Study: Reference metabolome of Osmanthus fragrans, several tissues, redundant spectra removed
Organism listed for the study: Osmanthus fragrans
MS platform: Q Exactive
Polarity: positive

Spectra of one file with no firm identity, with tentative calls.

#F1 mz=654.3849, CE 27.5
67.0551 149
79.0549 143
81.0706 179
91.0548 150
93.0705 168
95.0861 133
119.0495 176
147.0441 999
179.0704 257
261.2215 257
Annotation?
Tentative composition C34H56NO11+. Confidence 0.61.
Annotated peaks: 67.0551 C5H7+ | 79.0549 C6H7+ | 81.0706 C6H9+ | 91.0548 C7H7+ | 93.0705 C7H9+ | 95.0861 C7H11+ | 119.0495 C8H7O+ | 147.0441 C9H7O2+ | 179.0704 C10H11O3+ | 261.2215 C18H29O+

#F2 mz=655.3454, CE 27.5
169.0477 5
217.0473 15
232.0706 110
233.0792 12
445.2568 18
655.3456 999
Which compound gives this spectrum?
Tentative composition C35H52NaO10+. Confidence 0.62.
Annotated peaks: 169.0477 C6H10NaO4+ | 217.0473 C10H10NaO4+ | 232.0706 C11H13NaO4+• | 233.0792 C11H14NaO4+ | 445.2568 C24H38NaO6+ | 655.3456 precursor

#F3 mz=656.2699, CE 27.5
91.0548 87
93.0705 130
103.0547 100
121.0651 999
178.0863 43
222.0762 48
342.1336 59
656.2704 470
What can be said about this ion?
By mass alone: 121.0651 C8H9O+, 103.0547 C8H7+, 93.0705 C7H9+, 91.0548 C7H7+. Candidate ion formulas, none certain: C34H42NO12+ (92% of fragment height).

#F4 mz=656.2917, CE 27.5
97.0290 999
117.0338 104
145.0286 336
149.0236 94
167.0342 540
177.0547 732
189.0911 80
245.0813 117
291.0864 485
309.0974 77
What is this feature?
Tentative composition C31H46NO14+. Confidence 0.81.
Annotated peaks: 97.0290 C5H5O2+ | 117.0338 C8H5O+ | 145.0286 C9H5O2+ | 149.0236 C8H5O3+ | 167.0342 C8H7O4+ | 177.0547 C10H9O3+ | 189.0911 C12H13O2+ | 245.0813 C14H13O4+ | 291.0864 C15H15O6+ | 309.0974 C15H17O7+

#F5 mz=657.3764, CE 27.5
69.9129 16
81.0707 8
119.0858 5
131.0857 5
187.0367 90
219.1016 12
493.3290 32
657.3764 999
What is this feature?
Tentative composition C39H54NaO7+. Confidence 0.85.
Annotated peaks: 81.0707 C6H9+ | 119.0858 C9H11+ | 131.0857 C10H11+ | 187.0367 C9H8NaO3+ | 219.1016 C13H15O3+ | 493.3290 C30H46NaO4+ | 657.3764 precursor

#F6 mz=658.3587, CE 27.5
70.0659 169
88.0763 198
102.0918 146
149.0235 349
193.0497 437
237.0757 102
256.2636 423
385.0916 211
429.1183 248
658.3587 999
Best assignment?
By mass alone: 102.0918 C5H12NO+, 88.0763 C4H10NO+.

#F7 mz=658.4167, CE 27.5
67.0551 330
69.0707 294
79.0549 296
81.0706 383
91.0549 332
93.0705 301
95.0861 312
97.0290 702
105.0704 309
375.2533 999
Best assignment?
Tentative composition C34H60NO11+. Confidence 0.57.
Annotated peaks: 67.0551 C5H7+ | 69.0707 C5H9+ | 79.0549 C6H7+ | 81.0706 C6H9+ | 91.0549 C7H7+ | 93.0705 C7H9+ | 95.0861 C7H11+ | 97.0290 C5H5O2+ | 105.0704 C8H9+ | 375.2533 C23H35O4+

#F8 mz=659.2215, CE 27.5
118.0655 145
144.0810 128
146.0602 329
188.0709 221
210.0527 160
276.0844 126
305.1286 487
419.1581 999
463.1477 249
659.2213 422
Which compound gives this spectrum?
By mass alone: 144.0810 C10H10N+, 118.0655 C8H8N+. Candidate ion formulas, none certain: C33H36N2NaO11+ (100% of fragment height).

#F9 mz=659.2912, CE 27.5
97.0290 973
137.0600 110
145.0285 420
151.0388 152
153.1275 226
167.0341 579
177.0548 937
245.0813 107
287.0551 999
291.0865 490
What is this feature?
Likely formula C31H46O15 ([M+H]+, ion C31H47O15+). Confidence 0.78.
Annotated peaks: 97.0290 C5H5O2+ | 137.0600 C8H9O2+ | 145.0285 C9H5O2+ | 151.0388 C8H7O3+ | 153.1275 C10H17O+ | 167.0341 C8H7O4+ | 177.0548 C10H9O3+ | 245.0813 C14H13O4+ | 287.0551 C15H11O6+ | 291.0865 C15H15O6+

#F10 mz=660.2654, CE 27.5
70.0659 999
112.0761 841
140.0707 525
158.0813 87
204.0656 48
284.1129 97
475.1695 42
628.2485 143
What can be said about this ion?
By mass alone: 158.0813 C7H12NO3+, 140.0707 C7H10NO2+, 112.0761 C6H10NO+.

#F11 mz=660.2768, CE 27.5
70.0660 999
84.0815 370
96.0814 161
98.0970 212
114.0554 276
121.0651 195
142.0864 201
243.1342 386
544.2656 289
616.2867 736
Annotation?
Precursor loses CO2 to 616.2867. By mass alone: 142.0864 C7H12NO2+, 121.0651 C8H9O+, 114.0554 C5H8NO2+, 98.0970 C6H12N+, 96.0814 C6H10N+, 84.0815 C5H10N+. Commonly read as 84.0815 (lysine or pipecolate immonium), though other structures fit.

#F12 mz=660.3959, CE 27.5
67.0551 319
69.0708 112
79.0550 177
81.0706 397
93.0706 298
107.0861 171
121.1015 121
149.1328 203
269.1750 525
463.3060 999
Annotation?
Likely formula C33H54O12 ([M+NH4]+, ion C33H58NO12+). Confidence 0.81.
Annotated peaks: 67.0551 C5H7+ | 69.0708 C5H9+ | 79.0550 C6H7+ | 81.0706 C6H9+ | 93.0706 C7H9+ | 107.0861 C8H11+ | 121.1015 C9H13+ | 149.1328 C11H17+ | 269.1750 C15H25O4+ | 463.3060 C27H43O6+

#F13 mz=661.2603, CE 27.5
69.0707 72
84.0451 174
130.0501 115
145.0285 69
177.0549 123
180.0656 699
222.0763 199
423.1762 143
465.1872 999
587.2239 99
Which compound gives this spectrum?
By mass alone: 130.0501 C5H8NO3+, 84.0451 C4H6NO+. Commonly read as 84.0451 (glutamate or glutamine fragment), though other structures fit. Candidate ion formulas, none certain: C32H41N2O13+ (96% of fragment height).

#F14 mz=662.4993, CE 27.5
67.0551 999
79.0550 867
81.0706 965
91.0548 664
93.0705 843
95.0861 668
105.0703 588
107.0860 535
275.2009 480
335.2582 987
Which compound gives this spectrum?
Tentative composition C39H68NO7+. Confidence 0.59.
Annotated peaks: 67.0551 C5H7+ | 79.0550 C6H7+ | 81.0706 C6H9+ | 91.0548 C7H7+ | 93.0705 C7H9+ | 95.0861 C7H11+ | 105.0703 C8H9+ | 107.0860 C8H11+ | 275.2009 C18H27O2+ | 335.2582 C21H35O3+

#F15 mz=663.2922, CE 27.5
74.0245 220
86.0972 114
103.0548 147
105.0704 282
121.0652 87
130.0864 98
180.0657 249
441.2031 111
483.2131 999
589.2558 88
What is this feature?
By mass alone: 130.0864 C6H12NO2+, 121.0652 C8H9O+, 105.0704 C8H9+, 103.0548 C8H7+, 86.0972 C5H12N+. Candidate ion formulas, none certain: C36H43N2O10+ (87% of fragment height).

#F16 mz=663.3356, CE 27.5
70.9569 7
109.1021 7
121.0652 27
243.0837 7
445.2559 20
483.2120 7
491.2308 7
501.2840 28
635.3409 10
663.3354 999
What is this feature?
Precursor loses CO to 635.3409, C6H10O5 to 501.2840. By mass alone: 121.0652 C8H9O+.

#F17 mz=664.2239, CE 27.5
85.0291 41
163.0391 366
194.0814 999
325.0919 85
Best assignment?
Tentative composition C31H38NO15+. Confidence 0.53.
Annotated peaks: 85.0291 C4H5O2+ | 163.0391 C9H7O3+ | 194.0814 C10H12NO3+ | 325.0919 C15H17O8+

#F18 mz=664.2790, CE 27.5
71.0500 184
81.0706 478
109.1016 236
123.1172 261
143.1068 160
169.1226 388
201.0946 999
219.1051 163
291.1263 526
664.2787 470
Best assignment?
Candidate ion formulas, none certain: C33H46NO11S+ (88% of fragment height). Assuming C33H46NO11S+: main product ions: 291.1263 C13H23O5S+, 219.1051 C10H19O3S+, 201.0946 C10H17O2S+, 169.1226 C10H17O2+, 143.1068 C8H15O2+, 123.1172 C9H15+, 109.1016 C8H13+, 81.0706 C6H9+, 71.0500 C4H7O+.

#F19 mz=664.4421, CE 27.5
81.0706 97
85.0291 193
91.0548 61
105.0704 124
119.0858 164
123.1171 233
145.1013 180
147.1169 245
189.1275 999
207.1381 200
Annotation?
Likely formula C37H58O9 ([M+NH4]+, ion C37H62NO9+). Confidence 0.79.
Annotated peaks: 81.0706 C6H9+ | 85.0291 C4H5O2+ | 91.0548 C7H7+ | 105.0704 C8H9+ | 119.0858 C9H11+ | 123.1171 C9H15+ | 145.1013 C11H13+ | 147.1169 C11H15+ | 189.1275 C13H17O+ | 207.1381 C13H19O2+

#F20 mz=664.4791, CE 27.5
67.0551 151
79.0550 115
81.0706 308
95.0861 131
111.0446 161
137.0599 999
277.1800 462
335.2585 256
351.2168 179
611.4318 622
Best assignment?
Likely formula C38H62O8 ([M+NH4]+, ion C38H66NO8+). Confidence 0.88.
Annotated peaks: 67.0551 C5H7+ | 79.0550 C6H7+ | 81.0706 C6H9+ | 95.0861 C7H11+ | 111.0446 C6H7O2+ | 137.0599 C8H9O2+ | 277.1800 C17H25O3+ | 335.2585 C21H35O3+ | 351.2168 C20H31O5+ | 611.4318 C38H59O6+ (loss of 2 H2O + NH3)

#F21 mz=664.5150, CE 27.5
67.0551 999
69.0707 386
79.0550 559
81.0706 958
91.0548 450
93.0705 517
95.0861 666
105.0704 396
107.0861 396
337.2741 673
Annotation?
Tentative composition C39H70NO7+.
Annotated peaks: 67.0551 C5H7+ | 69.0707 C5H9+ | 79.0550 C6H7+ | 81.0706 C6H9+ | 91.0548 C7H7+ | 93.0705 C7H9+ | 95.0861 C7H11+ | 105.0704 C8H9+ | 107.0861 C8H11+ | 337.2741 C21H37O3+

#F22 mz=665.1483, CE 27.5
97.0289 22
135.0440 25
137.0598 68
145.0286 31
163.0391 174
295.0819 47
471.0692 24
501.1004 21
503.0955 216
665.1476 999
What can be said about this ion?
Precursor loses C6H10O5 to 503.0955. By mass alone: 97.0289 C5H5O2+.

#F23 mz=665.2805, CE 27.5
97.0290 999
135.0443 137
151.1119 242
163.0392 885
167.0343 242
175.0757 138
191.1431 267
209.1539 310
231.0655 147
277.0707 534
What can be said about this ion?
Candidate ion formulas, none certain: C33H45O14+ (100% of fragment height). The first would be C33H44O14 as [M+H]+. Assuming C33H45O14+: assigned ions: 277.0707 C14H13O6+, 231.0655 C13H11O4+, 209.1539 C13H21O2+, 191.1431 C13H19O+, 175.0757 C11H11O2+, 167.0343 C8H7O4+, 163.0392 C9H7O3+, 151.1119 C10H15O+, 135.0443 C8H7O2+, 97.0290 C5H5O2+.

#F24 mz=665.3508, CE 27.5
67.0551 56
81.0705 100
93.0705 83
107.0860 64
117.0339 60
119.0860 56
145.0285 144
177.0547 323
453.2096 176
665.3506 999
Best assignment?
By mass alone: 119.0860 C9H11+, 107.0860 C8H11+, 93.0705 C7H9+, 81.0705 C6H9+. Candidate ion formulas, none certain: C28H58O15P+ (95% of fragment height); C33H54NaO12+ (95% of fragment height).

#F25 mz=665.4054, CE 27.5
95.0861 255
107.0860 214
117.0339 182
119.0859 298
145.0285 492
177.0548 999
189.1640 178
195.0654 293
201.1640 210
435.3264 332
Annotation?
Likely formula C40H56O8 ([M+H]+, ion C40H57O8+). Confidence 0.97.
Annotated peaks: 95.0861 C7H11+ | 107.0860 C8H11+ | 117.0339 C8H5O+ | 119.0859 C9H11+ | 145.0285 C9H5O2+ | 177.0548 C10H9O3+ | 189.1640 C14H21+ | 195.0654 C10H11O4+ | 201.1640 C15H21+ | 435.3264 C30H43O2+
Chance of each structure for C40H56O8 [M+H]+: 3-O-trans-Feruloyleuscaphic acid, COc1cc(C=CC(=O)OC2C(O)CC3(C)C(CCC4(C)C3CC=C3C5C(C(=O)O)(CCC(C)C5(C)O)CCC34C)C2(C)C)ccc1O 14% | COc1cc(C=CC(=O)OCC2(C)C(O)C(O)CC3(C)C2CCC2(C)C3CC=C3C4CC(C)(C)CCC4(C(=O)O)CCC32C)ccc1O (in silico) 3% | none of these 83%

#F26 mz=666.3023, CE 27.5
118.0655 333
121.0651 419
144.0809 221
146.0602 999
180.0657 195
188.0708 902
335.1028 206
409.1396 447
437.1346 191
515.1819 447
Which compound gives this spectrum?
By mass alone: 144.0809 C10H10N+, 121.0651 C8H9O+, 118.0655 C8H8N+.

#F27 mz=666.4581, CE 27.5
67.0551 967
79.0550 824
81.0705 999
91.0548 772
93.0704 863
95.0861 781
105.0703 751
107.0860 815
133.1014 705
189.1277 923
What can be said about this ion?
Tentative composition C37H64NO9+. Confidence 0.81.
Annotated peaks: 67.0551 C5H7+ | 79.0550 C6H7+ | 81.0705 C6H9+ | 91.0548 C7H7+ | 93.0704 C7H9+ | 95.0861 C7H11+ | 105.0703 C8H9+ | 107.0860 C8H11+ | 133.1014 C10H13+ | 189.1277 C13H17O+

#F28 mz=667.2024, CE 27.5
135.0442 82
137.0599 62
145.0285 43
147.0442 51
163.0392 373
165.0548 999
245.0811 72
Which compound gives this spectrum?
Tentative composition C34H35O14+. Confidence 0.80.
Annotated peaks: 135.0442 C8H7O2+ | 137.0599 C8H9O2+ | 145.0285 C9H5O2+ | 147.0442 C9H7O2+ | 163.0392 C9H7O3+ | 165.0548 C9H9O3+ | 245.0811 C14H13O4+

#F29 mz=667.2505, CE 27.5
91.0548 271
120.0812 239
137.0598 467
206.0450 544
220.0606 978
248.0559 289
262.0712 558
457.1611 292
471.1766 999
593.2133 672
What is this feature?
By mass alone: 120.0812 C8H10N+, 91.0548 C7H7+. Commonly read as 120.0812 (phenylalanine immonium), 91.0548 (benzyl or tropylium), though other structures fit. Candidate ion formulas, none certain: C34H39N2O12+ (98% of fragment height).

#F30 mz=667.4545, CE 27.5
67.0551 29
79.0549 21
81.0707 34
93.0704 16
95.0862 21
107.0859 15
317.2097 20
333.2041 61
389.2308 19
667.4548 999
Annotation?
Tentative composition C39H64NaO7+.
Annotated peaks: 67.0551 C5H7+ | 79.0549 C6H7+ | 81.0707 C6H9+ | 93.0704 C7H9+ | 95.0862 C7H11+ | 107.0859 C8H11+ | 317.2097 C18H30NaO3+ | 333.2041 C18H30NaO4+ | 389.2308 C21H34NaO5+ | 667.4548 precursor

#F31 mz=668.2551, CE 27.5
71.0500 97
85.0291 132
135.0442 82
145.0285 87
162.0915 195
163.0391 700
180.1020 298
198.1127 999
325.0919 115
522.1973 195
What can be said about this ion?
Likely formula C31H41NO15 ([M+H]+, ion C31H42NO15+). Confidence 0.84.
Annotated peaks: 71.0500 C4H7O+ | 85.0291 C4H5O2+ | 135.0442 C8H7O2+ | 145.0285 C9H5O2+ | 162.0915 C10H12NO+ | 163.0391 C9H7O3+ | 180.1020 C10H14NO2+ | 198.1127 C10H16NO3+ | 325.0919 C15H17O8+ | 522.1973 C25H32NO11+

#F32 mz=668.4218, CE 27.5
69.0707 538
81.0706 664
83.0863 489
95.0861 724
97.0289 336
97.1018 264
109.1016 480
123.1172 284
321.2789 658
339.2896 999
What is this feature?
Tentative composition C32H62NO13+. Confidence 0.76.
Annotated peaks: 69.0707 C5H9+ | 81.0706 C6H9+ | 83.0863 C6H11+ | 95.0861 C7H11+ | 97.0289 C5H5O2+ | 97.1018 C7H13+ | 109.1016 C8H13+ | 123.1172 C9H15+ | 321.2789 C21H37O2+ | 339.2896 C21H39O3+
Chance of each structure for C32H58O13 [M+NH4]+: CCOC(=O)CCCCCCCC=CCCCCCCC(C)OC1OC(CO)C(O)C(O)C1OC1OC(CO)C(O)C(O)C1O 12% | CCOC(=O)CCCCCCCC=CCCCCCCC(C)OC1OC(CO)C(O)C(O)C1(O)C1OC(CO)C(O)C(O)C1O 3% | none of these 85%

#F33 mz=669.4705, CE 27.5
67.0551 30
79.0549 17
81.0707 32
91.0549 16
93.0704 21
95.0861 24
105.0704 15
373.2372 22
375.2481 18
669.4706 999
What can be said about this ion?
By mass alone: 105.0704 C8H9+, 95.0861 C7H11+, 93.0704 C7H9+, 91.0549 C7H7+, 79.0549 C6H7+. Commonly read as 91.0549 (benzyl or tropylium), though other structures fit.

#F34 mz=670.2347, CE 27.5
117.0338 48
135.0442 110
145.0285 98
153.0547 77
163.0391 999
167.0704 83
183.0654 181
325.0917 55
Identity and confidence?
Likely formula C30H36O16 ([M+NH4]+, ion C30H40NO16+). Confidence 0.90.
Annotated peaks: 117.0338 C8H5O+ | 135.0442 C8H7O2+ | 145.0285 C9H5O2+ | 153.0547 C8H9O3+ | 163.0391 C9H7O3+ | 167.0704 C9H11O3+ | 183.0654 C9H11O4+ | 325.0917 C15H17O8+
